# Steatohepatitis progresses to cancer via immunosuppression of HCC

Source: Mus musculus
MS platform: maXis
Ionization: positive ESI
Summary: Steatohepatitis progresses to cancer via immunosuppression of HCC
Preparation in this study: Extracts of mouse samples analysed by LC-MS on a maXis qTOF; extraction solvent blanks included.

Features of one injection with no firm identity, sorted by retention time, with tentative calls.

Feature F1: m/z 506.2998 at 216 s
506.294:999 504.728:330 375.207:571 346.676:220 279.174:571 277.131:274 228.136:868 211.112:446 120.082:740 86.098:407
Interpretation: Ion formula probably C25H40N5O6+. Confidence 0.61.
Assigned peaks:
- 86.098 C5H12N+
- 120.082 C8H10N+
- 211.112 C15H15O+
- 228.136 C10H18N3O3+
- 277.131 C13H17N4O3+

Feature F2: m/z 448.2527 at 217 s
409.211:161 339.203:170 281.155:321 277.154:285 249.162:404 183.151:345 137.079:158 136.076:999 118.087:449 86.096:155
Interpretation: Fragments with one fitting formula: 118.087 C5H12NO2+, 86.096 C5H12N+. No confident formula. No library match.

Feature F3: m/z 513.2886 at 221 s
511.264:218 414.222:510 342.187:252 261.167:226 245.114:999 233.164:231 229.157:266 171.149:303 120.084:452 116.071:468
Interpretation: Fragments with one fitting formula: 116.071 C5H10NO2+. No confident formula. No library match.

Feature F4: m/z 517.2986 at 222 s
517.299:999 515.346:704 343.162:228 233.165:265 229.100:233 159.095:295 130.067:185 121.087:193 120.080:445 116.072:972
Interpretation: Fragments with one fitting formula: 116.072 C5H10NO2+. No confident formula. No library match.

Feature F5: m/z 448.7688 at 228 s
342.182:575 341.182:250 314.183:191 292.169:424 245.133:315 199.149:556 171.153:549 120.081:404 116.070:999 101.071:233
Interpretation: Fragments with one fitting formula: 116.070 C5H10NO2+, 101.071 C4H9N2O+. No confident formula. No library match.

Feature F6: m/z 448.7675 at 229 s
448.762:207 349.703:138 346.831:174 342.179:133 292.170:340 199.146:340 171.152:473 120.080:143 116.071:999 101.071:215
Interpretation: Fragments with one fitting formula: 116.071 C5H10NO2+, 101.071 C4H9N2O+. No confident formula. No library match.

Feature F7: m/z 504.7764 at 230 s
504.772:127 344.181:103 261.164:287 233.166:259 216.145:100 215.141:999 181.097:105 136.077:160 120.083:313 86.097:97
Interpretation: Fragments with one fitting formula: 86.097 C5H12N+. No confident formula. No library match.

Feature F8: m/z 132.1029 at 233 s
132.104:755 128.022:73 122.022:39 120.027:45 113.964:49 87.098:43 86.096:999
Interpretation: Likely formula C6H13NO2 ([M+H]+, ion C6H14NO2+). Class: Carboxylic acids and derivatives. This scan alone may not settle the call. Confidence 0.92.
Ranked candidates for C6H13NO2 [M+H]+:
- Leucine, CC(C)CC(N)C(=O)O 0.12
- Isoleucine, CCC(C)C(N)C(=O)O 0.06
- none of these 0.82
Assigned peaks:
- 86.096 C5H12N+ (loss of CH2O2)
- 132.104 C6H14NO2+ precursor

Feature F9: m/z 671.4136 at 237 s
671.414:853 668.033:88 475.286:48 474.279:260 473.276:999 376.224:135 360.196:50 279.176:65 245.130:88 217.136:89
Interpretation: [M+H]+ of C35H54N6O7; a weak lead is CC(C)CC(NC(=O)C(Cc1ccccc1)NC(=O)C1CCCN1C(=O)C1CCCN1C(=O)C(NC(=O)C(N)C(C)C)C(C)C)C(=O)O or something close to it. Class: Polypeptides. Confidence 0.57.
Ranked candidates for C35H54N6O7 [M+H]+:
- CC(C)CC(NC(=O)C(Cc1ccccc1)NC(=O)C1CCCN1C(=O)C1CCCN1C(=O)C(NC(=O)C(N)C(C)C)C(C)C)C(=O)O 0.57
- CCC(C)C(NC(=O)C(Cc1ccccc1)NC(=O)C1CCCN1C(=O)C1CCCN1C(=O)C(NC(=O)C(N)C(C)C)C(C)C)C(=O)O (in silico) 0.05
- none of these 0.38
Assigned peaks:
- 217.136 C13H17N2O+
- 245.130 C14H17N2O2+
- 279.176 C20H23O+
- 671.414 C35H55N6O7+ precursor

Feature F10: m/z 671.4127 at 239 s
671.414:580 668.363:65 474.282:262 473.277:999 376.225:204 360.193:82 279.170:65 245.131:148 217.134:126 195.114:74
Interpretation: [M+H]+ of C35H54N6O7; a weak lead is CC(C)CC(NC(=O)C(Cc1ccccc1)NC(=O)C1CCCN1C(=O)C1CCCN1C(=O)C(NC(=O)C(N)C(C)C)C(C)C)C(=O)O or something close to it. Confidence 0.56.
Ranked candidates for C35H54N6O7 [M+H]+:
- CC(C)CC(NC(=O)C(Cc1ccccc1)NC(=O)C1CCCN1C(=O)C1CCCN1C(=O)C(NC(=O)C(N)C(C)C)C(C)C)C(=O)O 0.56
- CCC(C)C(NC(=O)C(Cc1ccccc1)NC(=O)C1CCCN1C(=O)C1CCCN1C(=O)C(NC(=O)C(N)C(C)C)C(C)C)C(=O)O (in silico) 0.05
- none of these 0.39
Assigned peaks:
- 195.114 C10H15N2O2+
- 217.134 C13H17N2O+
- 245.131 C14H17N2O2+
- 671.414 C35H55N6O7+ precursor

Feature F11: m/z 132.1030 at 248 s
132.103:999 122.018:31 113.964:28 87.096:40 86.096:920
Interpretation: [M+H]+ of C6H13NO2; a weak lead is Leucine, CC(C)CC(N)C(=O)O or something close to it. Class: Carboxylic acids and derivatives. Confidence 0.61.
Ranked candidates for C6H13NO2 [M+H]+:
- Leucine, CC(C)CC(N)C(=O)O 0.61
- Isoleucine, CCC(C)C(N)C(=O)O 0.07
- none of these 0.32
Assigned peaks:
- 86.096 C5H12N+ (loss of CH2O2)
- 132.103 C6H14NO2+ precursor

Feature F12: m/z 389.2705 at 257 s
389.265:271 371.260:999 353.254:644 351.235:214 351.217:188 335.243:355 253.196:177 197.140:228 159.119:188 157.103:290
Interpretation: The ion is C24H37O4+.

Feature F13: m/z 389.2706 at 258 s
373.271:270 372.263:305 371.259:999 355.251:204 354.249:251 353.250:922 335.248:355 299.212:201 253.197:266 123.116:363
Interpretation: Mass differences fit H2O to 371.259, 2 H2O to 353.250. No confident formula. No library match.

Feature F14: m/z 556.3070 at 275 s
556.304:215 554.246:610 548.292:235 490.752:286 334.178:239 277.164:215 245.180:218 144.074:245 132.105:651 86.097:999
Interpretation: Fragments with one fitting formula: 86.097 C5H12N+. No confident formula. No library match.

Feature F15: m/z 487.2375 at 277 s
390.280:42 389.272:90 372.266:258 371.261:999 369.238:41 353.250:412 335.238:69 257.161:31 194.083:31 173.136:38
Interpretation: Likely formula C24H38O8S ([M+H]+, ion C24H39O8S+). Class: Steroids and steroid derivatives. Confidence 0.75.
Ranked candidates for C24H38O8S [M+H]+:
- CC(CCC(=O)O)C1CCC2C3C(OS(=O)(=O)O)CC4CC(=O)CCC4(C)C3CC(O)C12C 0.32
- CC(CCC(=O)O)C1CCC2C3C(O)CC4CC(=O)CCC4(C)C3CC(OS(=O)(=O)O)C12C (in silico) 0.04
- CC(CCC(=O)O)C1CCC2C3C(O)C=C4CC(OS(=O)(=O)O)CCC4(C)C3CC(O)C12C (in silico) 0.03
- none of these 0.61
Assigned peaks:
- 353.250 C21H37O2S+
- 371.261 C21H39O3S+
- 389.272 C24H37O4+ (loss of H2O4S)

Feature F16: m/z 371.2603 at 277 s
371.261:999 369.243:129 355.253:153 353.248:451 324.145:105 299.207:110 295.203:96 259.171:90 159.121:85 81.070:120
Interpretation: Ion formula probably C24H35O3+.

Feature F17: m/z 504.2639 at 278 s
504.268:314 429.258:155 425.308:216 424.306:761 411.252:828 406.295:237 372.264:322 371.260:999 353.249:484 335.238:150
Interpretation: Ion formula probably C24H42NO8S+. This scan alone may not settle the call. Confidence 0.81.
Assigned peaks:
- 353.249 C21H37O2S+
- 371.260 C21H39O3S+
- 424.306 C24H42NO5+ (loss of SO3)

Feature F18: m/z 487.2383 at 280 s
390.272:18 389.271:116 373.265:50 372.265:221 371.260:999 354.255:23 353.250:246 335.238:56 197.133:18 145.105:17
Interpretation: Likely formula C24H38O8S ([M+H]+, ion C24H39O8S+). Class: Steroids and steroid derivatives. Confidence 0.79.
Ranked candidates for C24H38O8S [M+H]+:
- CC(CCC(=O)O)C1CCC2C3C(OS(=O)(=O)O)CC4CC(=O)CCC4(C)C3CC(O)C12C 0.32
- CC(CCC(=O)O)C1CCC2C3C(O)CC4CC(=O)CCC4(C)C3CC(OS(=O)(=O)O)C12C (in silico) 0.04
- CC(CCC(=O)O)C1CCC2C3C(O)C=C4CC(OS(=O)(=O)O)CCC4(C)C3CC(O)C12C (in silico) 0.03
- none of these 0.61
Assigned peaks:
- 353.250 C21H37O2S+
- 371.260 C21H39O3S+
- 389.271 C24H37O4+ (loss of H2O4S)

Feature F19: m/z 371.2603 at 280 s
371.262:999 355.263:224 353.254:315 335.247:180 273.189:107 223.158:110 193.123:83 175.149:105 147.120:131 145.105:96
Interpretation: Ion formula probably C24H35O3+.

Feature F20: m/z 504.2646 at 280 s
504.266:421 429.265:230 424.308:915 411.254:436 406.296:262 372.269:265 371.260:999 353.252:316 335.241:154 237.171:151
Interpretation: Ion formula probably C24H42NO8S+. This scan alone may not settle the call. Confidence 0.81.
Assigned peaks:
- 371.260 C21H39O3S+
- 406.296 C24H40NO4+ (loss of H2O4S)
- 411.254 C23H39O4S+ (loss of CH3NO4)
- 424.308 C24H42NO5+ (loss of SO3)
- 429.265 C23H41O5S+ (loss of CHNO3)
- 504.266 C24H42NO8S+ precursor

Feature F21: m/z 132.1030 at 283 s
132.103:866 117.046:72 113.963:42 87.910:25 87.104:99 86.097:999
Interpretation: [M+H]+ of C6H13NO2; a weak lead is Leucine, CC(C)CC(N)C(=O)O or something close to it. Class: Carboxylic acids and derivatives. Confidence 0.61.
Ranked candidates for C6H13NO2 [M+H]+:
- Leucine, CC(C)CC(N)C(=O)O 0.61
- Isoleucine, CCC(C)C(N)C(=O)O 0.07
- none of these 0.32
Assigned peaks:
- 86.097 C5H12N+ (loss of CH2O2)
- 132.103 C6H14NO2+ precursor

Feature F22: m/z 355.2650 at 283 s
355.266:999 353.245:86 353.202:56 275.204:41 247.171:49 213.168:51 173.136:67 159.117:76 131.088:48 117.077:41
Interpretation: The ion is C24H35O2+. This scan alone may not settle the call.

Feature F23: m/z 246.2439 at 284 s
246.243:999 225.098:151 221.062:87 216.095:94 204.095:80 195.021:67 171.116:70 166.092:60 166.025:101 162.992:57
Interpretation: Ion formula probably C14H32NO2+. This scan alone may not settle the call.

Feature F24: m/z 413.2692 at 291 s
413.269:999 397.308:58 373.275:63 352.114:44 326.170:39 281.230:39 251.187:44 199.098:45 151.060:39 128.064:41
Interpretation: Ion formula probably C24H38NaO4+. This scan alone may not settle the call.

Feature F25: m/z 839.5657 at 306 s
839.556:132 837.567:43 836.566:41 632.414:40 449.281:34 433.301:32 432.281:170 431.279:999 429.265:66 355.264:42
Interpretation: The ion is C48H80NaO10+. This scan alone may not settle the call. Confidence 0.96.

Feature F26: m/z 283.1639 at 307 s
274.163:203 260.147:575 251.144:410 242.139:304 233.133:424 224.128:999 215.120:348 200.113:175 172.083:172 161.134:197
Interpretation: Ion formula probably C12H24N2NaO4+. This scan alone may not settle the call. Some main peaks are unassigned, so the spectrum may be mixed.

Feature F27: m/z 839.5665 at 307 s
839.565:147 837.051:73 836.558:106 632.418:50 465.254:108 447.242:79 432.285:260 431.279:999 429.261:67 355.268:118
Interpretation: The ion is C48H80NaO10+. This scan alone may not settle the call. Confidence 0.95.
Assigned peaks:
- 355.268 C24H35O2+
- 839.565 C48H80NaO10+ precursor

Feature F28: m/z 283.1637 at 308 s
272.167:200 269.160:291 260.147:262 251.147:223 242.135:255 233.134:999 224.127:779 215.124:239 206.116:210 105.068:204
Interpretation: Ion formula probably C12H24N2NaO4+. This scan alone may not settle the call.

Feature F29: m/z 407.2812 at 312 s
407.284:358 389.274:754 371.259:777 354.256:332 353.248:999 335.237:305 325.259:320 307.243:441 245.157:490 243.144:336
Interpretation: [M+H]+ of C24H38O5, probably 3-alpha-7-beta-12-keto, CC(CCC(=O)O)C1CCC2C3C(O)CC4CC(O)CCC4(C)C3CC(=O)C12C. Class: Steroids and steroid derivatives. Confidence 0.77.
Ranked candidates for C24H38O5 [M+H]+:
- 3-alpha-7-beta-12-keto, CC(CCC(=O)O)C1CCC2C3C(O)CC4CC(O)CCC4(C)C3CC(=O)C12C 0.77
- 3alpha,12beta-Dihydroxy-11-oxo-5beta-cholan-24-oic Acid, CC(CCC(=O)O)C1CCC2C3CCC4CC(O)CCC4(C)C3C(=O)C(O)C12C 0.05
- CC(CCC(=O)O)C1CC(=O)C2C3CCC4CC(O)CCC4(C)C3CC(O)C12C 0.03
- none of these 0.15
Assigned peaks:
- 245.157 C16H21O2+
- 307.243 C23H31+
- 335.237 C24H31O+ (loss of H8O4)
- 353.248 C24H33O2+ (loss of 3 H2O)
- 371.259 C24H35O3+ (loss of 2 H2O)
- 389.274 C24H37O4+ (loss of H2O)
- 407.284 C24H39O5+ precursor

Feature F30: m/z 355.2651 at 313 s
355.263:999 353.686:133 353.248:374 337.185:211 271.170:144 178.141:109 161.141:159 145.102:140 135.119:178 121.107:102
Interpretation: Ion formula probably C24H35O2+.

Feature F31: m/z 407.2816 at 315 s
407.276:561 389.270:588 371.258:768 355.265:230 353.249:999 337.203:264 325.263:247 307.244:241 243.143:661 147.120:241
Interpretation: Mass differences fit H2O to 389.270, 2 H2O to 371.258, 3 H2O to 353.249. No confident formula. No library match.

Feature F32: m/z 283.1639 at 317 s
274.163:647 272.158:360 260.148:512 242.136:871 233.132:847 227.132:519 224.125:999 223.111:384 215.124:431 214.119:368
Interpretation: Ion formula probably C12H24N2NaO4+. This scan alone may not settle the call. Some main peaks are unassigned, so the spectrum may be mixed.

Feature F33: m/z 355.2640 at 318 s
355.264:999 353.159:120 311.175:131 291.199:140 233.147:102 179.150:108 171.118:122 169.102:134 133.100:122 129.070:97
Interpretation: Ion formula probably C24H35O2+. This scan alone may not settle the call.

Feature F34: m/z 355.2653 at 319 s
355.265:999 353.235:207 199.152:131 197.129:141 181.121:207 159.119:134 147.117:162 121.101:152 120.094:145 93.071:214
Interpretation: Ion formula probably C24H35O2+.
